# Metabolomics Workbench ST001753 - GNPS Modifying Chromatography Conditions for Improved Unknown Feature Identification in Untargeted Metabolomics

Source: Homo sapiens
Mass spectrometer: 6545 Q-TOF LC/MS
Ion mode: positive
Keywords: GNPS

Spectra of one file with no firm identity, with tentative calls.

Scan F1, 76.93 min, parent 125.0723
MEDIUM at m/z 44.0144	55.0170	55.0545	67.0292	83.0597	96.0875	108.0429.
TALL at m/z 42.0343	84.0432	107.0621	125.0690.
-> Neutral losses: H2O to 107.0621. Fragments with one fitting formula: 67.0292 C3H3N2+, 55.0545 C4H7+, 42.0343 C2H4N+.

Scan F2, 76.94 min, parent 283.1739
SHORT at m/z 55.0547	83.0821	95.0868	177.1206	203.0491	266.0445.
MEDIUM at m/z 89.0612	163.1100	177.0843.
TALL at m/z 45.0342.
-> Tentatively Hexaethylene glycol, OCCOCCOCCOCCOCCOCCO (C12H26O7, [M+H]+). This spectrum alone may not be enough to confirm it. Confidence 0.60.
Fragment ions: 45.0342 = C2H5O+; 55.0547 = C4H7+
Candidates for C12H26O7 [M+H]+, with the chance of each: 0.60 Hexaethylene glycol, OCCOCCOCCOCCOCCOCCO; 0.40 none of these

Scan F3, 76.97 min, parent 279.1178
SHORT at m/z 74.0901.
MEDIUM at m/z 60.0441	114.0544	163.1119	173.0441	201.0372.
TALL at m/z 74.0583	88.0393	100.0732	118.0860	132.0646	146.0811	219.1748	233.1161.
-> [M+H]+ of C10H18N2O7; a weak lead is Hydroxyethylethylenediaminetriacetic acid, O=C(O)CN(CCO)CCN(CC(=O)O)CC(=O)O or something close to it. Confidence 0.51.
Fragment ions: 60.0441 = C2H6NO+; 88.0393 = C3H6NO2+; 114.0544 = C5H8NO2+; 118.0860 = C5H12NO2+; 132.0646 = C5H10NO3+; 146.0811 = C6H12NO3+; 173.0441 = C7H9O5+
Candidates for C10H18N2O7 [M+H]+, with the chance of each: 0.41 Hydroxyethylethylenediaminetriacetic acid, O=C(O)CN(CCO)CCN(CC(=O)O)CC(=O)O; 0.04 CN(CC(=O)O)CC(O)CN(CC(=O)O)CC(=O)O; 0.03 CCON(CCN(CC(=O)O)CC(=O)O)CC(=O)O; 0.52 none of these

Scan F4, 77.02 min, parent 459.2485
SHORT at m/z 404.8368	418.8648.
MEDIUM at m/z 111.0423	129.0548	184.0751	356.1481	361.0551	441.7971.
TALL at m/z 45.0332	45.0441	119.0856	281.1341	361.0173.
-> Fragments with one fitting formula: 129.0548 C6H9O3+, 119.0856 C9H11+, 45.0332 C2H5O+.

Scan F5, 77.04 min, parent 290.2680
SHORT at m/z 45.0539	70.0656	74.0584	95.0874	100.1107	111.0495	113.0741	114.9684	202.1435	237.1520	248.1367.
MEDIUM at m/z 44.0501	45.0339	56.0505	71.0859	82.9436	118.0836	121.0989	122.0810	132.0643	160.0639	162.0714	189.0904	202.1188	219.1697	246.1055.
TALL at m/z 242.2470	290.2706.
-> Tentative composition C16H36NO3+. Confidence 0.86.
Fragment ions: 44.0501 = C2H6N+; 45.0339 = C2H5O+; 71.0859 = C5H11+; 122.0810 = C4H12NO3+; 242.2470 = C15H32NO+; 290.2706 = precursor
Candidates, with the chance of each: 0.26 16-hydroxypalmitic acid, O=C(O)CCCCCCCCCCCCCCCO as [M+NH4]+; 0.07 6-hydroxyhexadecanoic acid, CCCCCCCCCCC(O)CCCCC(=O)O as [M+NH4]+; 0.06 9-hydroxyhexadecanoic acid, CCCCCCCC(O)CCCCCCCC(=O)O as [M+NH4]+; 0.06 7-hydroxyhexadecanoic acid, CCCCCCCCCC(O)CCCCCC(=O)O as [M+NH4]+; 0.05 N,N-bis(2-hydroxyethyl)dodecan-1-amine oxide, CCCCCCCCCCCC[N+]([O-])(CCO)CCO as [M+H]+; 0.50 none of these

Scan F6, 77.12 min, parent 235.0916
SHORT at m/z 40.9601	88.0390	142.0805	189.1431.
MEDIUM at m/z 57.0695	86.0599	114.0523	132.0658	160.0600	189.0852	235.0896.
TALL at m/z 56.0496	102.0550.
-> Likely Ethylenediaminetriacetic acid, O=C(O)CNCCN(CC(=O)O)CC(=O)O (C8H14N2O6, [M+H]+). Confidence 0.70.
Fragment ions: 56.0496 = C3H6N+; 57.0695 = C4H9+; 86.0599 = C4H8NO+; 88.0390 = C3H6NO2+; 102.0550 = C4H8NO2+ (*CCNCC(=O)O); 132.0658 = C5H10NO3+; 160.0600 = C6H10NO4+ (*CCN(CC(=O)O)CC(=O)O); 235.0896 = precursor
Candidates for C8H14N2O6 [M+H]+, with the chance of each: 0.70 Ethylenediaminetriacetic acid, O=C(O)CNCCN(CC(=O)O)CC(=O)O; 0.30 none of these

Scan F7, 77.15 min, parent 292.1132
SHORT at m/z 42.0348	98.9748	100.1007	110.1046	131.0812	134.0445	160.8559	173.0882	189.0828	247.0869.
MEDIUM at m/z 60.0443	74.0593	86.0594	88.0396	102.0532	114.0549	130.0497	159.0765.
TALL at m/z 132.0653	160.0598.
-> Tentatively NC(=O)CN(CCN(CC(=O)O)CC(=O)O)CC(=O)O (C10H17N3O7, [M+H]+). Likely class: Carboxylic acids and derivatives. Confidence 0.69.
Fragment ions: 60.0443 = C2H6NO+; 74.0593 = C3H8NO+; 86.0594 = C4H8NO+; 88.0396 = C3H6NO2+; 114.0549 = C5H8NO2+; 130.0497 = C5H8NO3+; 131.0812 = C5H11N2O2+; 132.0653 = C5H10NO3+; 159.0765 = C6H11N2O3+; 160.0598 = C6H10NO4+
Candidates for C10H17N3O7 [M+H]+, with the chance of each: 0.69 NC(=O)CN(CCN(CC(=O)O)CC(=O)O)CC(=O)O; 0.31 none of these

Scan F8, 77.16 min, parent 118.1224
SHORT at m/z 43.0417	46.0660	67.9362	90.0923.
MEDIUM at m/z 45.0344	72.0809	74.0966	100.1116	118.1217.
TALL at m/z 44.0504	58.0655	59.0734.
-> Likely N,N-Diethylethanolamine, CCN(CC)CCO (C6H15NO, [M+H]+). Confidence 0.80.
Fragment ions: 44.0504 = C2H6N+; 45.0344 = C2H5O+; 58.0655 = C3H8N+; 72.0809 = C4H10N+; 74.0966 = C4H12N+; 100.1116 = C6H14N+; 118.1217 = precursor
Candidates for C6H15NO [M+H]+, with the chance of each: 0.80 N,N-Diethylethanolamine, CCN(CC)CCO; 0.20 none of these

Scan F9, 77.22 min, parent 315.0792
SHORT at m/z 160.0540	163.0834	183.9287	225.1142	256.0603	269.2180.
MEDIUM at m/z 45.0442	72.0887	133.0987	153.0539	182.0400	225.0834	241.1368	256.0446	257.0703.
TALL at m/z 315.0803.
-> Tentative composition C10H16N2NaO8+.

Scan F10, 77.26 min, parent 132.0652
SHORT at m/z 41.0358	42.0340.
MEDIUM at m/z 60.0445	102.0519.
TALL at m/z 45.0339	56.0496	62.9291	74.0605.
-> C5H10NO3+; most likely C5H9NO3 as [M+H]+. No structure assigned. Confidence 0.92.
Fragment ions: 42.0340 = C2H4N+; 45.0339 = C2H5O+; 56.0496 = C3H6N+; 60.0445 = C2H6NO+; 74.0605 = C3H8NO+
Candidates for C5H9NO3 [M+H]+, with the chance of each: 0.16 3-(2-hydroxyethyl)-1,3-oxazolidin-5-one, O=C1CN(CCO)CO1; 0.05 3-(2-hydroxyethyl)-1,3-oxazolidin-4-one, O=C1COCN1CCO; 0.79 none of these

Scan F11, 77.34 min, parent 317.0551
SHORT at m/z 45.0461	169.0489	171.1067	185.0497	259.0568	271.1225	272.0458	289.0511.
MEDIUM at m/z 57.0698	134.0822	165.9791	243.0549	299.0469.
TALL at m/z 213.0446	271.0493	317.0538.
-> Neutral losses: CH2O2 to 271.0493. Fragments with one fitting formula: 57.0698 C4H9+.

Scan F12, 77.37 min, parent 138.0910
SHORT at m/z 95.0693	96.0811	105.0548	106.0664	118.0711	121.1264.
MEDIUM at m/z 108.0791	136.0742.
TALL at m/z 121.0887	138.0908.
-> Formula candidates: C8H12NO+ (score 0.46, explains 40%).

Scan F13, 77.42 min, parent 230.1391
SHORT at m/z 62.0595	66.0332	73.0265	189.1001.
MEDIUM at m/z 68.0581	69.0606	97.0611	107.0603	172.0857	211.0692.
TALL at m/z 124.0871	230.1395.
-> Tentative composition C12H16N5+. This spectrum alone may not be enough to confirm it. Confidence 0.78.
Fragment ions: 107.0603 = C6H7N2+; 124.0871 = C6H10N3+; 172.0857 = C10H10N3+; 230.1395 = precursor

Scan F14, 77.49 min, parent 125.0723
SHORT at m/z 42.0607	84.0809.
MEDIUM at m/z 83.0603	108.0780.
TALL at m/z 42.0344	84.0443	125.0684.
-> Fragments with one fitting formula: 84.0443 C4H6NO+, 83.0603 C4H7N2+, 42.0344 C2H4N+. Possible markers: 84.0443 (glutamate or glutamine fragment).

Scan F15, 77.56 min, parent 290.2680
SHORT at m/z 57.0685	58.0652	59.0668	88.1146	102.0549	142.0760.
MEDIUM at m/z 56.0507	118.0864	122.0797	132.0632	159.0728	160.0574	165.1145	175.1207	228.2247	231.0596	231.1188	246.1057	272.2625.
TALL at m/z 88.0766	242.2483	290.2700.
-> C16H36NO3+; most likely C16H35NO3 as [M+H]+. No structure assigned.

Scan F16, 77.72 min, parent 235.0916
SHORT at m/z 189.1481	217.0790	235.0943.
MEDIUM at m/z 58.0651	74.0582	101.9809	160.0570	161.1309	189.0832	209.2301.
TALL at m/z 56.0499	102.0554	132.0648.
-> Tentatively Ethylenediaminetriacetic acid, O=C(O)CNCCN(CC(=O)O)CC(=O)O (C8H14N2O6, [M+H]+). Likely class: Carboxylic acids and derivatives. Confidence 0.69.
Fragment ions: 56.0499 = C3H6N+; 58.0651 = C3H8N+; 102.0554 = C4H8NO2+; 132.0648 = C5H10NO3+; 235.0943 = precursor
Candidates for C8H14N2O6 [M+H]+, with the chance of each: 0.69 Ethylenediaminetriacetic acid, O=C(O)CNCCN(CC(=O)O)CC(=O)O; 0.31 none of these
